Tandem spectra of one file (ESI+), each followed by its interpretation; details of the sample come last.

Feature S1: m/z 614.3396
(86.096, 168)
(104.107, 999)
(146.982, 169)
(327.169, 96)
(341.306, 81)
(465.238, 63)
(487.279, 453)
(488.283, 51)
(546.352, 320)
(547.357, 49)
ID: Small ions: 104.107 C5H14NO+, 86.096 C5H12N+. Often a marker: 104.107 (choline); isomers are possible. No formula scored well. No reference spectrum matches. Eluted at 475 s.

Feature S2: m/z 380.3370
(57.070, 311) <C4H9+>
(71.086, 256) <C5H11+>
(85.101, 192) <C6H13+>
(89.060, 999)
(133.086, 419)
(177.112, 81)
(184.072, 77)
(195.123, 393) <C8H19O5+ (C12H27N lost)>
(264.268, 123) <C18H34N+ (C2H12O5 lost)>
(363.311, 282) <C20H43O5+ (NH3 lost)>
ID: [M+NH4]+ of C20H42O5; probably 3,6,9,12-Tetraoxatetracosan-1-ol, CCCCCCCCCCCCOCCOCCOCCOCCO or a near isomer. Class: Organooxygen compounds. Estimated probability 0.79. Eluted at 482 s.
Candidates for C20H42O5 [M+NH4]+, with the chance of each: 3,6,9,12-Tetraoxatetracosan-1-ol, CCCCCCCCCCCCOCCOCCOCCOCCO (79%) | 2-[2-[2-[2-(5-methylundecoxy)ethoxy]ethoxy]ethoxy]ethanol, CCCCCCC(C)CCCCOCCOCCOCCOCCO (5%) | none of these (16%)

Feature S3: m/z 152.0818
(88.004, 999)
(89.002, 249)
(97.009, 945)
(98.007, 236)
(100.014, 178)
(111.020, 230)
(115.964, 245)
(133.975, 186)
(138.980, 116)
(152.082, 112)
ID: Tentative composition C7H10N3O+. Another ion of the same compound would help confirm this. Much of the strong signal is not assigned to this ion. Eluted at 489 s.

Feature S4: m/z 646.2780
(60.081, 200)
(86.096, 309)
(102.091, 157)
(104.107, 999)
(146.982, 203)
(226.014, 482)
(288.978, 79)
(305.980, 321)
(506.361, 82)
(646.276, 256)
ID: Small ions: 104.107 C5H14NO+, 102.091 C5H12NO+, 86.096 C5H12N+, 60.081 C3H10N+. Often a marker: 104.107 (choline); isomers are possible. No formula scored well. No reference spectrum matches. Eluted at 475 s.

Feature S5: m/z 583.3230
(57.070, 163) <C4H9+>
(71.086, 136) <C5H11+>
(81.070, 100) <C6H9+>
(83.086, 92) <C6H11+>
(85.101, 98) <C6H13+>
(95.086, 165) <C7H11+>
(97.101, 108) <C7H13+>
(98.984, 281) <H4O4P+>
(155.010, 999) <C3H8O5P+>
(341.305, 614) <C21H41O3+>
ID: A weak lead: LPI 18:0, C27H53O12P, [M+H-H2O]+. Estimated probability 0.53. Eluted at 481 s.

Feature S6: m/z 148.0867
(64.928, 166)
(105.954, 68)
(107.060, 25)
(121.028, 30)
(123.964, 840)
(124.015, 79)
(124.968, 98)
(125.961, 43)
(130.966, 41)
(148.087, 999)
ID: Tentative composition C8H10N3+. This scan alone may not settle the call. Much of the strong signal is not assigned to this ion. Eluted at 479 s.

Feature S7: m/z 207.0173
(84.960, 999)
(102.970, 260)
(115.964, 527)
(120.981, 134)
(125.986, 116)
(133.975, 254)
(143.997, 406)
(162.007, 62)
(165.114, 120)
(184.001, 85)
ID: Likely inorganic or metal-containing ion. Estimated probability 0.80. Eluted at 490 s.

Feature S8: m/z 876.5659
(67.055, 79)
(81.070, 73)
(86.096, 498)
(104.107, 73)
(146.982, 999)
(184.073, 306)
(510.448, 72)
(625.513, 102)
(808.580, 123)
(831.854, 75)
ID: Small ions: 104.107 C5H14NO+, 86.096 C5H12N+, 81.070 C6H9+, 67.055 C5H7+. No formula scored well. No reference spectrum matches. Eluted at 490 s.

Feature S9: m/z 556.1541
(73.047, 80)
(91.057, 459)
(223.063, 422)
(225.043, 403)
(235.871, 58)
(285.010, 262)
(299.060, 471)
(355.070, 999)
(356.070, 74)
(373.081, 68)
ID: Likely siloxane background ion. Estimated probability 0.95. Eluted at 487 s.

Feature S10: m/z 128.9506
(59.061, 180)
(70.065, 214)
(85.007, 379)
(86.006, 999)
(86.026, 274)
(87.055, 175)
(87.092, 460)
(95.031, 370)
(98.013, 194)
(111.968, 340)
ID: No formula scored well. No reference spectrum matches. Eluted at 475 s.

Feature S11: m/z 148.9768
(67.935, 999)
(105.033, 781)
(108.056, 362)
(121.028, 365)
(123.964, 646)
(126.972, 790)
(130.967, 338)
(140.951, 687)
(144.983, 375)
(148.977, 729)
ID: Likely inorganic or metal-containing ion. Estimated probability 0.80. Eluted at 489 s.

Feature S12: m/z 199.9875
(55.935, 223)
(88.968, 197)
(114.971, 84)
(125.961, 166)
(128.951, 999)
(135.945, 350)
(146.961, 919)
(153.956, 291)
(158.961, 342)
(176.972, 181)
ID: Likely inorganic or metal-containing ion. Estimated probability 0.80. Eluted at 478 s.

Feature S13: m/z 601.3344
(57.070, 129) <C4H9+>
(71.086, 140) <C5H11+>
(81.070, 47) <C6H9+>
(85.101, 91) <C6H13+>
(95.085, 99) <C7H11+>
(97.101, 48) <C7H13+>
(98.984, 145) <H4O4P+>
(155.010, 261) <C3H8O5P+>
(341.305, 999) <C21H41O3+>
(342.309, 100)
ID: A weak lead: LPI 18:0, C27H53O12P, [M+H]+. Estimated probability 0.62. Eluted at 481 s.

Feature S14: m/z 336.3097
(57.070, 303) <C4H9+>
(69.070, 159) <C5H9+>
(71.086, 287) <C5H11+>
(81.070, 132) <C6H9+>
(85.101, 200) <C6H13+>
(89.060, 999)
(95.085, 193) <C7H11+>
(133.086, 215)
(151.096, 641) <C6H15O4+ (C12H27N lost)>
(319.282, 161)
ID: [M+NH4]+ of C18H38O4; probably Triethylene Glycol Monododecyl Ether, CCCCCCCCCCCCOCCOCCOCCO or a near isomer. Class: Organooxygen compounds. Estimated probability 0.77. Eluted at 482 s.
Candidates for C18H38O4 [M+NH4]+, with the chance of each: Triethylene Glycol Monododecyl Ether, CCCCCCCCCCCCOCCOCCOCCO (77%) | 2-[2-[2-(10-methylundecoxy)ethoxy]ethoxy]ethanol, CC(C)CCCCCCCCCOCCOCCOCCO (3%) | none of these (20%)

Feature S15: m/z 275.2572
(57.070, 763) <C4H9+>
(71.086, 747) <C5H11+>
(85.101, 367) <C6H13+ (C10H22O3 lost)>
(88.076, 126)
(89.060, 999)
(99.987, 117)
(106.086, 263)
(107.070, 765) <C4H11O3+ (C12H24 lost)>
(117.997, 270)
(226.894, 146)
ID: Tentatively 2-(2-dodecoxyethoxy)ethanol, CCCCCCCCCCCCOCCOCCO or a related isomer (C16H34O3, [M+H]+). Class: Organooxygen compounds. Estimated probability 0.68. Eluted at 482 s.
Candidates for C16H34O3 [M+H]+, with the chance of each: 2-(2-dodecoxyethoxy)ethanol, CCCCCCCCCCCCOCCOCCO (68%) | 3-dodecoxy-2-methoxypropan-1-ol, CCCCCCCCCCCCOCC(CO)OC (3%) | none of these (29%)

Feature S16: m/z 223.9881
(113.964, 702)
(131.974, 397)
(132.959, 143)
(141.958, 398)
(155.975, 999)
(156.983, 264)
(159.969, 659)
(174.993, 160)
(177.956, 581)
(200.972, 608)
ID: Likely inorganic or metal-containing ion. Estimated probability 0.80. Eluted at 489 s.

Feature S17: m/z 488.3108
(71.086, 72) <C5H11+>
(101.861, 50)
(176.993, 359) <C3H7NaO5P+>
(195.002, 62)
(252.142, 49)
(268.888, 54)
(419.180, 63)
(445.268, 999) <C21H43NaO6P+ (C2H5N lost)>
(472.170, 56)
(488.310, 102) <C23H48NNaO6P+ precursor>
ID: Tentative composition C23H48NNaO6P+. Class: Glycerophospholipids. Estimated probability 0.76. Eluted at 478 s.

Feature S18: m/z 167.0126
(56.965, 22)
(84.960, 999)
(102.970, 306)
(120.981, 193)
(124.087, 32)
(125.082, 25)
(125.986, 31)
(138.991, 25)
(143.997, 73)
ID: Likely inorganic or metal-containing ion. Estimated probability 0.80. Eluted at 485 s.

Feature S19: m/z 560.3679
(60.081, 17)
(86.097, 185) <C5H12N+>
(104.107, 999) <C5H14NO+>
(105.110, 33)
(146.982, 187) <C2H5NaO4P+>
(355.321, 91) <C22H43O3+>
(501.295, 512) <C24H47NaO7P+ (C3H9N lost)>
(501.367, 19)
(502.298, 51)
(560.368, 117) <C27H56NNaO7P+ precursor>
ID: A weak lead: LPC 19:0, C27H56NO7P, [M+Na]+. Estimated probability 0.50. Eluted at 492 s.

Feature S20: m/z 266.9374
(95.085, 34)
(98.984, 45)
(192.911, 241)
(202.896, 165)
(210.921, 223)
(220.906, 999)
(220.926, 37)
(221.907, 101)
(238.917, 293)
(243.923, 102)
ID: Likely inorganic or metal-containing ion. Estimated probability 0.80. Eluted at 489 s.

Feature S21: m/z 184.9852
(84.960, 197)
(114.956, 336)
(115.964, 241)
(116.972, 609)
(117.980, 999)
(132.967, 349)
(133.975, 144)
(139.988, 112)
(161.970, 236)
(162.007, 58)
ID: Likely inorganic or metal-containing ion. Estimated probability 0.80. Eluted at 487 s.

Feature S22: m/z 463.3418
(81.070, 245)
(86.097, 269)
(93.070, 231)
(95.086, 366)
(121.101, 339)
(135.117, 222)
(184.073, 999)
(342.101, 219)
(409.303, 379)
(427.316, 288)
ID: Small ions: 135.117 C10H15+, 121.101 C9H13+, 95.086 C7H11+, 93.070 C7H9+, 86.097 C5H12N+, 81.070 C6H9+. No formula scored well. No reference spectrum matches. Eluted at 476 s.

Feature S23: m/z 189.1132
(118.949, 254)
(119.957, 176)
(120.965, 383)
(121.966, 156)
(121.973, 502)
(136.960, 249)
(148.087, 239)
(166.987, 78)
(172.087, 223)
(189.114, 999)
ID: Likely inorganic or metal-containing ion. Estimated probability 0.80. Eluted at 491 s.

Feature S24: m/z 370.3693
(57.070, 101) <C4H9+>
(71.086, 138) <C5H11+>
(85.101, 68) <C6H13+>
(95.086, 59) <C7H11+>
(121.065, 140)
(165.091, 118)
(227.128, 145)
(311.294, 999) <C20H39O2+ (C3H9N lost)>
(312.298, 88)
(370.368, 345) <C23H48NO2+ precursor>
ID: Tentatively Choline stearate, CCCCCCCCCCCCCCCCCC(=O)OCC[N+](C)(C)C or a related isomer (C23H48NO2, [M]+). Class: Organonitrogen compounds. Estimated probability 0.52. Eluted at 488 s.
Candidates for C23H48NO2 [M]+, with the chance of each: Choline stearate, CCCCCCCCCCCCCCCCCC(=O)OCC[N+](C)(C)C (44%) | none of these (56%)

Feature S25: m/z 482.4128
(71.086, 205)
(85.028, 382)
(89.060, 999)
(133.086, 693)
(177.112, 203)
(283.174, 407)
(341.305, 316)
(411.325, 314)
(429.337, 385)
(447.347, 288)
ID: Small ions: 133.086 C6H13O3+, 89.060 C4H9O2+, 85.028 C4H5O2+, 71.086 C5H11+. Often a marker: 133.086 (polyethylene glycol unit), 89.060 (polyethylene glycol unit); isomers are possible. No formula scored well. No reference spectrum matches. Eluted at 496 s.

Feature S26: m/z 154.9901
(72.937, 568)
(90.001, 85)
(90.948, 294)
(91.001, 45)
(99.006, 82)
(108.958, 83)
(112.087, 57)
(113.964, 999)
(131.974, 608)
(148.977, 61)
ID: Likely inorganic or metal-containing ion. Estimated probability 0.80. Eluted at 481 s.

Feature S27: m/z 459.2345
(89.060, 222)
(121.065, 131) <C8H9O+>
(259.057, 364) <C12H12NaO5+>
(273.073, 217) <C13H14NaO5+ (C11H22O2 lost)>
(313.140, 545) <C17H22NaO4+ (C7H14O3 lost)>
(357.168, 325)
(371.183, 999) <C20H28NaO5+ (C4H8O2 lost)>
(372.186, 122)
(385.197, 254) <C21H30NaO5+ (C3H6O2 lost)>
(401.159, 133)
ID: Tentative composition C24H36NaO7+. Estimated probability 0.66. Eluted at 482 s.

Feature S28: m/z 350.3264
(57.070, 819) <C4H9+>
(65.908, 46)
(67.054, 67) <C5H7+>
(71.086, 776) <C5H11+>
(85.101, 543) <C6H13+>
(89.060, 674)
(90.977, 99)
(133.086, 284)
(151.096, 999) <C6H15O4+ (C13H29N lost)>
(333.299, 191) <C19H41O4+ (NH3 lost)>
ID: Tentatively 2-[2-(2-tridecoxyethoxy)ethoxy]ethanol, CCCCCCCCCCCCCOCCOCCOCCO or a related isomer (C19H40O4, [M+NH4]+). Class: Organooxygen compounds. Estimated probability 0.58. Eluted at 481 s.
Candidates for C19H40O4 [M+NH4]+, with the chance of each: 2-[2-(2-tridecoxyethoxy)ethoxy]ethanol, CCCCCCCCCCCCCOCCOCCOCCO (58%) | 2-[2-[2-(11-methyldodecoxy)ethoxy]ethoxy]ethanol, CC(C)CCCCCCCCCCOCCOCCOCCO (7%) | none of these (35%)

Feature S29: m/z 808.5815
(67.054, 69) <C5H7+>
(81.070, 92) <C6H9+>
(86.096, 482) <C5H12N+>
(95.085, 109) <C7H11+>
(146.982, 999) <C2H5NaO4P+>
(184.073, 328)
(603.533, 72)
(625.515, 252)
(749.507, 99) <C41H75NaO8P+ (C3H9N lost)>
(808.582, 87) <C44H84NNaO8P+ precursor>
ID: C44H84NNaO8P+; most likely C44H84NO8P as [M+Na]+. No structure assigned. Class: Glycerophospholipids. Estimated probability 0.70. Eluted at 487 s.

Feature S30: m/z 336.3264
(57.070, 491) <C4H9+>
(69.070, 676) <C5H9+>
(81.070, 922) <C6H9+>
(83.086, 679) <C6H11+>
(89.060, 790)
(95.086, 999) <C7H11+>
(97.101, 485) <C7H13+>
(109.101, 607) <C8H13+>
(151.097, 458)
(319.300, 671) <C22H39O+ (NH3 lost)>
ID: A weak lead: FA 22:2 amide, C22H41NO, [M+H]+. Estimated probability 0.90. Eluted at 484 s.

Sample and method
Organism: Homo sapiens
Mass spectrometer: Q Exactive
Study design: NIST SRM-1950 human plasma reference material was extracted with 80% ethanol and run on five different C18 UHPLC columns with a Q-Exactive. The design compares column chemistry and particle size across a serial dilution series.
Sample metadata: extract: 80% ethanol; dose: dilution factor 1; material: serum (NIST SRM 1950); method: Kinetex 1.3 um C18
Data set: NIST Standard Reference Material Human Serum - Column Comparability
